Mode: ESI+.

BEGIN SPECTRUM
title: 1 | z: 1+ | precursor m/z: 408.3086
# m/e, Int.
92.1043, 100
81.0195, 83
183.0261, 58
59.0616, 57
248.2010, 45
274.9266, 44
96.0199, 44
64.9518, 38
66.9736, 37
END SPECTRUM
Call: Tentative composition C24H42NO4+. Another ion of the same compound would help confirm this. Much of the strong signal is not assigned to this ion. Retention 127 s. Collision energy 30.

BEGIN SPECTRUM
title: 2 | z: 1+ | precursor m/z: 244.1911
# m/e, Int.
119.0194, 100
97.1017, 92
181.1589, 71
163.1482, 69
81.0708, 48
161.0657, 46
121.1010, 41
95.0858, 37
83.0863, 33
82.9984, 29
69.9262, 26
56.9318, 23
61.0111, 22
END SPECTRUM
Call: Tentative composition C13H26NO3+. Estimated probability 0.77. Retention 127 s. Collision energy 30.

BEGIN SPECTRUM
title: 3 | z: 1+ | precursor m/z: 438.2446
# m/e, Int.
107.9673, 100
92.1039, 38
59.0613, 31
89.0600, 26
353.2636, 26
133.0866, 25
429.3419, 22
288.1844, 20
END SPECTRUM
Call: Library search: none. No confident formula. By mass alone: 133.0866 C6H13O3+, 89.0600 C4H9O2+, 59.0613 C2H7N2+. Commonly read as 133.0866 (polyethylene glycol unit), 89.0600 (polyethylene glycol unit), though other structures fit. Retention 128 s. Collision energy 30.

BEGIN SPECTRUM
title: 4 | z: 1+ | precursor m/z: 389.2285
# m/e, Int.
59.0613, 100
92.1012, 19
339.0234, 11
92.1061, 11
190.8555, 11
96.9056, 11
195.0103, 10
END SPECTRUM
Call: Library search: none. Tentative formulas, best first: C18H33N2O7+ (33% of fragment height). By mass alone: 59.0613 C2H7N2+. Retention 128 s. Collision energy 30.

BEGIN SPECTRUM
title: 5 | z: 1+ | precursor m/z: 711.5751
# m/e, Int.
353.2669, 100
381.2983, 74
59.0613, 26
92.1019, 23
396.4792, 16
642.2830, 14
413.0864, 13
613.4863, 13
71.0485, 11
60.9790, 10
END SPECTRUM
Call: Tentative composition C40H80NaO8+. Another ion of the same compound would help confirm this. Estimated probability 0.58. Retention 129 s. Collision energy 30.

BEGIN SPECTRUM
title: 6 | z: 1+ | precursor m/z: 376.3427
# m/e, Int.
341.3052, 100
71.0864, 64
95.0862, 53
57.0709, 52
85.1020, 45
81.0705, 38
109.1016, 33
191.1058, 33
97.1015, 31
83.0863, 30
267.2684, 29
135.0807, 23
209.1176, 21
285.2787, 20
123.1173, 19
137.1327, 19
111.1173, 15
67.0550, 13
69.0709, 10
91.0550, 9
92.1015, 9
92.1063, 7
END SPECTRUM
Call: A weak lead: MG 18:0, C21H42O4, [M+NH4]+. Estimated probability 0.50. Retention 129 s. Collision energy 30.

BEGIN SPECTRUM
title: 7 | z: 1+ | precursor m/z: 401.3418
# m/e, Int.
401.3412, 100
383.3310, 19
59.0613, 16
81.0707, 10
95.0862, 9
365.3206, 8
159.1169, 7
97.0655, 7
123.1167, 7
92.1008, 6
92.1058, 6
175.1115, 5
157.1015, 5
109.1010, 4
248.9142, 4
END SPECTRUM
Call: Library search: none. No confident formula. By mass alone: 95.0862 C7H11+, 81.0707 C6H9+, 59.0613 C2H7N2+. Retention 129 s. Collision energy 30.

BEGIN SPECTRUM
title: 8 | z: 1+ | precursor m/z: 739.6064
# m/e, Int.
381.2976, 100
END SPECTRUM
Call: The ion is C42H84NaO8+. Another ion of the same compound would help confirm this. Retention 130 s. Collision energy 30.

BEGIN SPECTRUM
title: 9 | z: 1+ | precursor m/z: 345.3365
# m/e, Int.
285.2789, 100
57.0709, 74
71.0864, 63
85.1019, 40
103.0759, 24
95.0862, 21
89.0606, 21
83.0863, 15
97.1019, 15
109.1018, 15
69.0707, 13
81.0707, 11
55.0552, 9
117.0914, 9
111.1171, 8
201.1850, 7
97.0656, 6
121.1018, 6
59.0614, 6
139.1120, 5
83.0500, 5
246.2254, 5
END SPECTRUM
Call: Tentative composition C21H45O3+. Another ion of the same compound would help confirm this. Estimated probability 0.83. Retention 131 s. Collision energy 30.

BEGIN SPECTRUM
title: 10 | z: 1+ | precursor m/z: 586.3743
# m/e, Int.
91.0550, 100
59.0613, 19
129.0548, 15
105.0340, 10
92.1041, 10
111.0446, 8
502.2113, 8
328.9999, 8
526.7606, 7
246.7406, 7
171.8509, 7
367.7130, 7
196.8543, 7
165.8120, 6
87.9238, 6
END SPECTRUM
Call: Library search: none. Tentative formulas, best first: C34H52NO7+ (39% of fragment height). By mass alone: 111.0446 C6H7O2+, 91.0550 C7H7+, 59.0613 C2H7N2+. Commonly read as 91.0550 (benzyl or tropylium), though other structures fit. Retention 131 s. Collision energy 30.

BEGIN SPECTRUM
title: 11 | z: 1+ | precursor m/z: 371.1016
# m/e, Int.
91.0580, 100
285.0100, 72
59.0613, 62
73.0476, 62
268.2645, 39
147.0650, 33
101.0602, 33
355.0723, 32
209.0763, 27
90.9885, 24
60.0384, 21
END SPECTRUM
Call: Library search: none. No confident formula. By mass alone: 101.0602 C5H9O2+, 59.0613 C2H7N2+. The spectrum may be mixed. Retention 132 s. Collision energy 30.

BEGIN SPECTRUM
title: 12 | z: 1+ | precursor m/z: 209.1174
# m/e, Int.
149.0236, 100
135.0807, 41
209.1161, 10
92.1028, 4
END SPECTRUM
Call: The ion is C12H17O3+. Much of the strong signal is not assigned to this ion. The spectrum may be mixed. Retention 133 s. Collision energy 30.

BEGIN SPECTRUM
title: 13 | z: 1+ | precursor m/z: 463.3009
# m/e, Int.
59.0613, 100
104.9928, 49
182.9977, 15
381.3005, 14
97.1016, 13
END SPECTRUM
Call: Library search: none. No confident formula. By mass alone: 97.1016 C7H13+, 59.0613 C2H7N2+. Retention 133 s. Collision energy 30.

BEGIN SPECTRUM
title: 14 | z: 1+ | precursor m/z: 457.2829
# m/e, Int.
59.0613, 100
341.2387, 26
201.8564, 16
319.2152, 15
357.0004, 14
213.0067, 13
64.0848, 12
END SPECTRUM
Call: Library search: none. Tentative formulas, best first: C23H42N2O5P+ (67% of fragment height). By mass alone: 59.0613 C2H7N2+. Retention 133 s. Collision energy 30.

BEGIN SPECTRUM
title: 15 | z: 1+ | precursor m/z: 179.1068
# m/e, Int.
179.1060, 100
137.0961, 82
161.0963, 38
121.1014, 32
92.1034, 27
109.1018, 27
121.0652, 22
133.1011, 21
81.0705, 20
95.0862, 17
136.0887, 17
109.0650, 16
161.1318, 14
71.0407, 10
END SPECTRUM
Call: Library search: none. No confident formula. Neutral losses: H2O to 161.0963, C2H2O to 137.0961, CH2O2 to 133.1011. By mass alone: 121.1014 C9H13+, 109.1018 C8H13+, 81.0705 C6H9+. Retention 133 s. Collision energy 30.

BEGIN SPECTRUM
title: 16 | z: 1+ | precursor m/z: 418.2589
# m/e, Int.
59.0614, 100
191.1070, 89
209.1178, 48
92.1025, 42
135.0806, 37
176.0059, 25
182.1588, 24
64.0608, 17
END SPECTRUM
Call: The ion is C24H36NO5+. Another ion of the same compound would help confirm this. Much of the strong signal is not assigned to this ion. Retention 133 s. Collision energy 30.

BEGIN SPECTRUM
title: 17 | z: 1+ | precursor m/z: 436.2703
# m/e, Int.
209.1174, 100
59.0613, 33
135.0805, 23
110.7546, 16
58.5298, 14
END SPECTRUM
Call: Ion C24H38NO6+, likely [M+NH4]+ of C24H34O6; structure open. Retention 134 s. Collision energy 30.

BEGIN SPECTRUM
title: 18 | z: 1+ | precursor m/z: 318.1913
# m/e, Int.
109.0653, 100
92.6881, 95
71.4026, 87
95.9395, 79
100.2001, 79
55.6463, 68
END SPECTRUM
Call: Tentative composition C15H28NO6+. This scan alone may not settle the call. Much of the strong signal is not assigned to this ion. Retention 135 s. Collision energy 30.

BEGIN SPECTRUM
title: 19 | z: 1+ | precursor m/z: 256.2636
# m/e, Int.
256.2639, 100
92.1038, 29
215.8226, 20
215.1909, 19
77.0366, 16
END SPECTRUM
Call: Tentative composition C16H34NO+. Retention 135 s. Collision energy 30.

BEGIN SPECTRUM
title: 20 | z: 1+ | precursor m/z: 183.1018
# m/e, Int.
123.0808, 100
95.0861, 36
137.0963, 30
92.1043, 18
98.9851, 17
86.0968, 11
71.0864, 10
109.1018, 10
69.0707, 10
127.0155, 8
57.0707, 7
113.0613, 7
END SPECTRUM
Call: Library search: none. No confident formula. Neutral losses: CH2O2 to 137.0963, C2H4O2 to 123.0808. By mass alone: 109.1018 C8H13+, 95.0861 C7H11+, 71.0864 C5H11+. The spectrum may be mixed. Retention 135 s. Collision energy 30.

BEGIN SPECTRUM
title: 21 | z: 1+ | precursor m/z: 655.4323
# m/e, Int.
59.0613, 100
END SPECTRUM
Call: Tentative composition C34H65NaO8P+. Another ion of the same compound would help confirm this. Much of the strong signal is not assigned to this ion. Retention 135 s. Collision energy 30.

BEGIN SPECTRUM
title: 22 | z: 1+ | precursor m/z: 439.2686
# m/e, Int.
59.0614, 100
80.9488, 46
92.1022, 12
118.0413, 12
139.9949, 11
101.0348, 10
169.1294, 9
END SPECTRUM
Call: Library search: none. No confident formula. By mass alone: 101.0348 C3H5N2O2+, 59.0614 C2H7N2+. The spectrum may be mixed. Retention 136 s. Collision energy 30.

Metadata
Organism: Homo sapiens
Mass spectrometer: Thermo Q Exactive Orbitrap
Sample: extract: methanol; strain: A375; method: positive ion mode, C18 reversed phase; material: melanoma cells; chromatography: Reversed phase; Phenomenex Kinetex C18 (30 x 2.1mm,1.7 um)
Project: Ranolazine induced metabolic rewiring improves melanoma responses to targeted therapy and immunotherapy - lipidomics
